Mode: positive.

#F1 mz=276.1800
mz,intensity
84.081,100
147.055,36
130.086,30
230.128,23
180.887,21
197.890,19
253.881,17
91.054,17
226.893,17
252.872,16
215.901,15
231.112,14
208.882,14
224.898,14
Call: Likely inorganic or metal-containing ion. A better scan would help confirm this. Retention time: 148 s.

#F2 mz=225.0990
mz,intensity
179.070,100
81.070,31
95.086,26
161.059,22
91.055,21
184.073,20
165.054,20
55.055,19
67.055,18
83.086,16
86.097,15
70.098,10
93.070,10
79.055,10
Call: Likely calcium adduct ion: CaC5H19N3O4+. Retention time: 190 s.

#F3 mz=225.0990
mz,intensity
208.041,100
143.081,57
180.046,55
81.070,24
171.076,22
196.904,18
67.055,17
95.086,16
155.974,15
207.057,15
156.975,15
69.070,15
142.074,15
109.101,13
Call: By mass alone: 109.101 C8H13+, 95.086 C7H11+, 81.070 C6H9+, 69.070 C5H9+, 67.055 C5H7+. No formula scored well. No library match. Retention time: 156 s.

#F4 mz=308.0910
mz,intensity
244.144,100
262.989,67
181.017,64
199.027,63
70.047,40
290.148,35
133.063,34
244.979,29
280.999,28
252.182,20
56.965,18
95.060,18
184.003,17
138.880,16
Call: Likely metal adduct ion. Retention time: 172 s.

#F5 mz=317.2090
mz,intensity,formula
84.081,100,C5H10N+
317.208,35,C15H29N2O5+ precursor
293.860,17,
281.859,15,
70.066,6,C4H8N+
130.086,6,C6H12NO2+
84.960,5,
254.174,5,C14H24NO3+ loss of CH5NO2
102.055,5,C4H8NO2+
299.198,4,C15H27N2O4+ loss of H2O
86.097,4,C5H12N+
293.892,4,
249.035,4,
280.865,3,
Call: Tentative composition C15H29N2O5+. A better scan would help confirm this. Retention time: 172 s.
Ranked candidates for C15H28N2O5 [M+H]+: 9-[[(5S)-5-amino-5-carboxypentyl]amino]-9-oxononanoic acid, NC(CCCCNC(=O)CCCCCCCC(=O)O)C(=O)O (25%) | 9-[[(1S)-5-amino-1-carboxypentyl]amino]-9-oxononanoic acid, NCCCCC(NC(=O)CCCCCCCC(=O)O)C(=O)O (in silico) (6%) | none of these (69%)

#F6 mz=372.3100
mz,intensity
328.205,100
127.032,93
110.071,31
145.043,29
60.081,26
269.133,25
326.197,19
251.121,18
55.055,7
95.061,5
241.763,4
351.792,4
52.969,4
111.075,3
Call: Tentative composition C21H42NO4+. A better scan would help confirm this. Some main peaks are unassigned, so the spectrum may be mixed. Retention time: 155 s.

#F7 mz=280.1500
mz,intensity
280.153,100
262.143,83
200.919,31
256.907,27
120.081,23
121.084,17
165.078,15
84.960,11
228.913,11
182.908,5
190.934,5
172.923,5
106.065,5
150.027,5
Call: Likely inorganic or metal-containing ion. A better scan would help confirm this. Retention time: 178 s.

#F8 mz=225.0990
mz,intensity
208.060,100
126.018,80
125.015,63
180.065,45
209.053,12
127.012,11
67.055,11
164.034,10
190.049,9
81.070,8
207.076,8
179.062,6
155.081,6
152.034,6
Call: By mass alone: 81.070 C6H9+, 67.055 C5H7+. No formula scored well. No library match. Retention time: 180 s.

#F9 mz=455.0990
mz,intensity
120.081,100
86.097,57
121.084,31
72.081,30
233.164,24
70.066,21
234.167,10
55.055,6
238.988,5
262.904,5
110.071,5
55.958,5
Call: By mass alone: 86.097 C5H12N+, 72.081 C4H10N+, 70.066 C4H8N+, 55.055 C4H7+. Often a marker: 86.097 (leucine or isoleucine immonium), 70.066 (proline immonium); isomers are possible. No formula scored well. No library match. Retention time: 172 s.

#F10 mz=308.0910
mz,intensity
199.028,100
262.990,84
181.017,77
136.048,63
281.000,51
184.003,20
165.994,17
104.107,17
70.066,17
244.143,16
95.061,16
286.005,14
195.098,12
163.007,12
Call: By mass alone: 104.107 C5H14NO+, 95.061 C5H7N2+, 70.066 C4H8N+. Often a marker: 104.107 (choline), 70.066 (proline immonium); isomers are possible. No formula scored well. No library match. Retention time: 177 s.

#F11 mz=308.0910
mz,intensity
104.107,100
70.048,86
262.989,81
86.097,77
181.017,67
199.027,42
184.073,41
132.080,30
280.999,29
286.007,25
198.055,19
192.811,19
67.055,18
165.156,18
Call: By mass alone: 104.107 C5H14NO+, 86.097 C5H12N+, 67.055 C5H7+. Often a marker: 104.107 (choline); isomers are possible. No formula scored well. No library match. Retention time: 187 s.

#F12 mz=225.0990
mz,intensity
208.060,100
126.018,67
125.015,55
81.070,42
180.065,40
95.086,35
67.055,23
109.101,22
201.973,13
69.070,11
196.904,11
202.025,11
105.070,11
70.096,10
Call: By mass alone: 105.070 C8H9+, 95.086 C7H11+, 81.070 C6H9+, 69.070 C5H9+, 67.055 C5H7+. No formula scored well. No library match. Retention time: 181 s.

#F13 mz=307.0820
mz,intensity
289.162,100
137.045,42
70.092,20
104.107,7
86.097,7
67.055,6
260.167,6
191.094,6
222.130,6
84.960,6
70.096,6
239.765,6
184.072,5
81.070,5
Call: By mass alone: 104.107 C5H14NO+, 86.097 C5H12N+, 81.070 C6H9+, 67.055 C5H7+. No formula scored well. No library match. Retention time: 191 s.

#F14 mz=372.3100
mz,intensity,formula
140.068,100,
120.081,41,C8H10N+
70.066,34,C4H8N+
72.081,32,C4H10N+
86.097,24,C5H12N+
315.147,21,
346.154,21,
84.045,16,C4H6NO+
322.123,14,
74.097,13,C4H12N+
84.081,12,C5H10N+
104.107,11,C5H14NO+
147.112,5,
175.118,5,
Call: Tentative composition C21H42NO4+. A better scan would help confirm this. Retention time: 190 s.

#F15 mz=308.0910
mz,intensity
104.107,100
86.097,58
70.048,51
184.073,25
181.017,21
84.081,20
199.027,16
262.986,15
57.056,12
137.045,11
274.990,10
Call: Tentative composition C17H11N5Na+. A better scan would help confirm this. Retention time: 192 s.

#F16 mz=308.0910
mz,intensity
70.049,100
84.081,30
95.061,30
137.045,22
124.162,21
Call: By mass alone: 95.061 C5H7N2+, 84.081 C5H10N+. Often a marker: 84.081 (lysine or pipecolate immonium); isomers are possible. No formula scored well. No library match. Retention time: 162 s.

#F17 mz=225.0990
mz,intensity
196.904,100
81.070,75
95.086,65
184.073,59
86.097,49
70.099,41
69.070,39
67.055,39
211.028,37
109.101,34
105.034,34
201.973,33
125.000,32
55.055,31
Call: By mass alone: 109.101 C8H13+, 95.086 C7H11+, 86.097 C5H12N+, 81.070 C6H9+, 69.070 C5H9+, 67.055 C5H7+, 55.055 C4H7+. No formula scored well. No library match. Retention time: 142 s.

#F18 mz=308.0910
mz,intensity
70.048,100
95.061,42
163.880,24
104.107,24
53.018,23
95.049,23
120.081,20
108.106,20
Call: By mass alone: 104.107 C5H14NO+, 95.061 C5H7N2+. Often a marker: 104.107 (choline); isomers are possible. No formula scored well. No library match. Retention time: 160 s.

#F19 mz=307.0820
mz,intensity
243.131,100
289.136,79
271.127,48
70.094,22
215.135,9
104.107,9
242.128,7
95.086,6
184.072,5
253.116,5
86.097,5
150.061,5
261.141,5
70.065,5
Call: By mass alone: 104.107 C5H14NO+, 95.086 C7H11+, 86.097 C5H12N+. No formula scored well. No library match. Retention time: 184 s.

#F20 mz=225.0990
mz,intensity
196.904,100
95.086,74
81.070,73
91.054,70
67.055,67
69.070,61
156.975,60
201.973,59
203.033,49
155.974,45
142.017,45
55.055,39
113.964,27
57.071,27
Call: By mass alone: 95.086 C7H11+, 91.054 C7H7+, 81.070 C6H9+, 69.070 C5H9+, 67.055 C5H7+, 57.071 C4H9+, 55.055 C4H7+. Often a marker: 91.054 (benzyl or tropylium); isomers are possible. No formula scored well. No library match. Retention time: 148 s.

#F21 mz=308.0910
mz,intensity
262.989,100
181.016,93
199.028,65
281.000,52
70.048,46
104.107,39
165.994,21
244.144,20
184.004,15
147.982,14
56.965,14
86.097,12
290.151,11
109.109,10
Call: By mass alone: 104.107 C5H14NO+, 86.097 C5H12N+. Often a marker: 104.107 (choline); isomers are possible. No formula scored well. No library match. Retention time: 175 s.

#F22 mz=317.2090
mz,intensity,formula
91.055,100,C7H7+
293.860,73,
84.081,36,C5H10N+
128.070,36,C6H10NO2+
70.065,34,C4H8N+
317.206,32,C15H29N2O5+ precursor
281.861,29,
86.096,25,C5H12N+
84.960,22,
135.092,22,C8H11N2+
158.096,22,C11H12N+
104.107,21,C5H14NO+
271.144,20,
204.102,19,C12H14NO2+
Call: Tentative composition C15H29N2O5+. A better scan would help confirm this. Retention time: 187 s.
Ranked candidates for C15H28N2O5 [M+H]+: 9-[[(5S)-5-amino-5-carboxypentyl]amino]-9-oxononanoic acid, NC(CCCCNC(=O)CCCCCCCC(=O)O)C(=O)O (18%) | 9-[[(1S)-5-amino-1-carboxypentyl]amino]-9-oxononanoic acid, NCCCCC(NC(=O)CCCCCCCC(=O)O)C(=O)O (in silico) (5%) | none of these (77%)

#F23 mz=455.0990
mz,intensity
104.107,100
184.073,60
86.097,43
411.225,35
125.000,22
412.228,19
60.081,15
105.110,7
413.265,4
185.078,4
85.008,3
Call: By mass alone: 104.107 C5H14NO+, 86.097 C5H12N+, 60.081 C3H10N+. Often a marker: 104.107 (choline); isomers are possible. No formula scored well. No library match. Retention time: 159 s.

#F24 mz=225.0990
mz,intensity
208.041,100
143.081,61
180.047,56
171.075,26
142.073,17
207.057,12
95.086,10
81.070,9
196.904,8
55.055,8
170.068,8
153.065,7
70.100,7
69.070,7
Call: By mass alone: 95.086 C7H11+, 81.070 C6H9+, 69.070 C5H9+, 55.055 C4H7+. No formula scored well. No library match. Retention time: 154 s.

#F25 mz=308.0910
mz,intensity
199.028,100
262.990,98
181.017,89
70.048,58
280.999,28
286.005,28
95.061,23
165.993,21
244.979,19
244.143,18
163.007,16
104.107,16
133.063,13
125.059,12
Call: By mass alone: 104.107 C5H14NO+, 95.061 C5H7N2+. Often a marker: 104.107 (choline); isomers are possible. No formula scored well. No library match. Retention time: 176 s.

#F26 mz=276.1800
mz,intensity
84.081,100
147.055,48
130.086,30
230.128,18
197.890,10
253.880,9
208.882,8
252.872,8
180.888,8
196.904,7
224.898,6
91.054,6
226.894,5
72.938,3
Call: Likely inorganic or metal-containing ion. A better scan would help confirm this. Retention time: 146 s.

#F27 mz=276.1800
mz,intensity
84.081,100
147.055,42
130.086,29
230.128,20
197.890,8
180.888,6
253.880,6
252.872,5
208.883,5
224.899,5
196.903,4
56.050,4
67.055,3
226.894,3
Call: Likely inorganic or metal-containing ion. A better scan would help confirm this. Retention time: 145 s.

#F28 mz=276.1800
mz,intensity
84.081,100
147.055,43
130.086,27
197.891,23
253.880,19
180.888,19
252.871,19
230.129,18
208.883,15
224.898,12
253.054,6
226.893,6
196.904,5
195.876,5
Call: Likely inorganic or metal-containing ion. A better scan would help confirm this. Retention time: 144 s.

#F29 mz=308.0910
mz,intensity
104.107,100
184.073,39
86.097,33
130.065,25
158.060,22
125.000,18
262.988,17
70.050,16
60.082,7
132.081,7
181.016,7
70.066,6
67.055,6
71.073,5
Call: By mass alone: 132.081 C9H10N+, 104.107 C5H14NO+, 86.097 C5H12N+, 70.066 C4H8N+, 67.055 C5H7+, 60.082 C3H10N+. Often a marker: 104.107 (choline); isomers are possible. Ranked ion formulas (unconfirmed): C18H14NO4+ 0.38; C10H18N3O6S+ 0.14. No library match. Retention time: 189 s.

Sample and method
Instrument: Q Exactive
Preparation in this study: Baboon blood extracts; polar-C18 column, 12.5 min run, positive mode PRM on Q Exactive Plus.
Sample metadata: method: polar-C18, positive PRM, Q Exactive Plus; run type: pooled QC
Title: Massive UTEP BB Pos PRM 04192019
